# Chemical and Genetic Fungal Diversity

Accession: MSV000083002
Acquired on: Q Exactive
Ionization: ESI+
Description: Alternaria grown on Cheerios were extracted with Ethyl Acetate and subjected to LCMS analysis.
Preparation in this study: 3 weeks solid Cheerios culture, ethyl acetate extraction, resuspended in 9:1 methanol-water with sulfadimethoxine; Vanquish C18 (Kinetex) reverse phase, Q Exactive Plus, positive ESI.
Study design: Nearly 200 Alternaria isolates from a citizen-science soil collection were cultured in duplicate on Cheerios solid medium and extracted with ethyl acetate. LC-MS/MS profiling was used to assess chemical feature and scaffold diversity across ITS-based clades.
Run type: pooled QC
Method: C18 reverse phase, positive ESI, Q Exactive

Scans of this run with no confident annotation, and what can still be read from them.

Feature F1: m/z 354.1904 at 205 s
125.0598 / 10 [C7H9O2+]
145.1012 / 17 [C11H13+]
151.0390 / 100 [C8H7O3+]
152.0424 / 29
205.1224 / 22 [C13H17O2+ (C5H11NO4 lost)]
221.0803 / 9 [C12H13O4+ (C6H15NO2 lost)]
223.1325 / 20 [C13H19O3+ (C5H9NO3 lost)]
293.1332 / 85
325.1595 / 9
354.1952 / 26 [C18H28NO6+ precursor]
Assignment: Tentative composition C18H28NO6+.

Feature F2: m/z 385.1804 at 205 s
221.0809 / 30
261.1072 / 100 [C8H15N5O5+•]
262.1103 / 8
285.0284 / 7
293.0855 / 11
323.1439 / 27 [C11H20N6NaO4+ (C2H6O2 lost)]
337.1595 / 81 [C12H22N6NaO4+ (CH4O2 lost)]
338.1631 / 8
343.1518 / 20
344.1546 / 8
Assignment: C13H26N6NaO6+; most likely C13H26N6O6 as [M+Na]+. No structure assigned. This scan alone may not settle the call.
Chance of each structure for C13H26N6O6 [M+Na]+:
COCN(CO)c1nc(N(CO)COC)nc(N(COC)COC)n1 0.38
COCN(COC)c1nc(N(CO)CO)nc(N(COC)COC)n1 0.07
not listed 0.55

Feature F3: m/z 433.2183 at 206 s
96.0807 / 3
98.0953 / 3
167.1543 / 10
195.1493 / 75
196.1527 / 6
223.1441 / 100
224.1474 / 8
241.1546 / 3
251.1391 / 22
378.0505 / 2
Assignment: Small ions: 167.1543 C10H19N2+. Formula candidates: C20H37N2O4S2+, score 0.11.

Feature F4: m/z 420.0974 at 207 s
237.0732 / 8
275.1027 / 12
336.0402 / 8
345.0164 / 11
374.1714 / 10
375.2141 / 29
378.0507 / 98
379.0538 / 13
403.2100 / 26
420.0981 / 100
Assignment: Precursor loses C3H6 to 378.0507.

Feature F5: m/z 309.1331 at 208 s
81.0699 / 48 [C6H9+]
95.0856 / 10 [C7H11+]
99.0805 / 100 [C6H11O+]
120.0575 / 10
123.0441 / 31 [C7H7O2+ (C9H14O4 lost)]
167.0339 / 19 [C8H7O4+ (C8H14O2 lost)]
169.0495 / 23 [C8H9O4+ (C8H12O2 lost)]
193.0497 / 13 [C10H9O4+ (C6H12O2 lost)]
195.0289 / 16 [C9H7O5+ (C7H14O lost)]
309.1312 / 16 [C16H21O6+ precursor]
Assignment: Tentatively 11-Hydroxycurvularin, CC1CCCC(O)CC(=O)c2c(O)cc(O)cc2CC(=O)O1 (C16H20O6, [M+H]+).
Chance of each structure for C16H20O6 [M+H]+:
11-Hydroxycurvularin, CC1CCCC(O)CC(=O)c2c(O)cc(O)cc2CC(=O)O1 0.67
Curvulone C, CC1CCCC(CC(=O)c2c(O)cc(O)cc2CC(=O)O)O1 0.09
Sumalactone D, CC(O)C1CCCCC(=O)c2c(O)cc(O)cc2CC(=O)O1 0.04
not listed 0.20

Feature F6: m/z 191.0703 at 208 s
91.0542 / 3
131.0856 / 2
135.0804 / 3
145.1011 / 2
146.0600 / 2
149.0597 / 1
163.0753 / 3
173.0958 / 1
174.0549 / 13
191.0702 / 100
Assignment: The ion is C11H11O3+. This scan alone may not settle the call.

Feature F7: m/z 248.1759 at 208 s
135.0441 / 100
144.0808 / 72 [C10H10N+ (C4H12N2O lost)]
145.0842 / 6
161.0959 / 3
186.0912 / 4
189.0908 / 5
203.1180 / 41 [C12H15N2O+ (C2H7N lost)]
204.1216 / 3
207.0992 / 11
217.0497 / 4
Assignment: The ion is C14H22N3O+. Likely class: Indoles and derivatives.

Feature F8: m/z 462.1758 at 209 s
139.0753 / 8 [C8H11O2+]
167.0702 / 6 [C9H11O3+]
184.0969 / 100 [C9H14NO3+]
202.1803 / 33
217.0859 / 40 [C13H13O3+]
233.0809 / 6 [C13H13O4+]
235.0966 / 11 [C13H15O4+]
243.0652 / 10 [C14H11O4+]
261.0758 / 79 [C14H13O5+]
262.0792 / 7
Assignment: C23H28NO9+; most likely C23H27NO9 as [M+H]+. No structure assigned.

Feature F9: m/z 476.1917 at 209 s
153.0910 / 6 [C9H13O2+]
181.0860 / 4 [C10H13O3+]
198.1125 / 100 [C10H16NO3+]
199.1159 / 6
217.0859 / 27 [C13H13O3+]
235.0966 / 8 [C13H15O4+]
243.0652 / 7 [C14H11O4+]
261.0758 / 50 [C14H13O5+]
262.0794 / 5
439.2468 / 4
Assignment: Tentative composition C24H30NO9+.

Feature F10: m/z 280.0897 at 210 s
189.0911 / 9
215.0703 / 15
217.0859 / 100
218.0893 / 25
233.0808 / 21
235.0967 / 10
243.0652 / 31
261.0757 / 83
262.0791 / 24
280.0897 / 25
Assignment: Tentative composition C14H15O6+. The selected precursor is its M+1 isotope peak.

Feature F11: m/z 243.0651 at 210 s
159.0804 / 3 [C11H11O+ (C3O3 lost)]
182.1176 / 4
183.0441 / 2 [C12H7O2+ (C2H4O2 lost)]
184.0519 / 5 [C12H8O2+•]
187.0754 / 19 [C12H11O2+ (C2O2 lost)]
199.0753 / 5 [C13H11O2+ (CO2 lost)]
200.0469 / 2
215.0702 / 17 [C13H11O3+ (CO lost)]
233.0808 / 7
243.0651 / 100 [C14H11O4+ precursor]
Assignment: C14H11O4+; most likely C14H10O4 as [M+H]+. No structure assigned.

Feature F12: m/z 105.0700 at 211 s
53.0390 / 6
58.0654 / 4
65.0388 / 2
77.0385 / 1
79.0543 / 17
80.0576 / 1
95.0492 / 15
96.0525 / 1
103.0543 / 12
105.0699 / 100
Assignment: The ion is C8H9+.

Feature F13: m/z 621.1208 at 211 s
217.0860 / 14 [C13H13O3+]
257.0785 / 43 [C13H14NaO4+]
261.0757 / 11 [C14H13O5+]
283.0578 / 19 [C14H12NaO5+]
291.0537 / 8
299.0526 / 8 [C14H12NaO6+]
301.0682 / 100 [C14H14NaO6+]
302.0714 / 8
309.0644 / 7
343.0424 / 12 [C15H12NaO8+]
Assignment: Tentative composition C29H26NaO14+. This ion alone may not settle the call.

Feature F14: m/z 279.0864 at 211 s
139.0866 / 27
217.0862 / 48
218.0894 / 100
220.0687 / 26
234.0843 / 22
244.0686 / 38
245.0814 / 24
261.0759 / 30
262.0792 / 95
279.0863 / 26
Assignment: The ion is C14H15O6+. This ion alone may not settle the call. Some main peaks are unassigned, so the spectrum may be mixed.

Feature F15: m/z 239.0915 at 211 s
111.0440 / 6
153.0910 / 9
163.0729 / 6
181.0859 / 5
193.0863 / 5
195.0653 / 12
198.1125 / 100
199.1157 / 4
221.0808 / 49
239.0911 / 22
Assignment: C12H15O5+; most likely C12H14O5 as [M+H]+. No structure assigned. Some main peaks are unassigned, so the spectrum may be mixed.
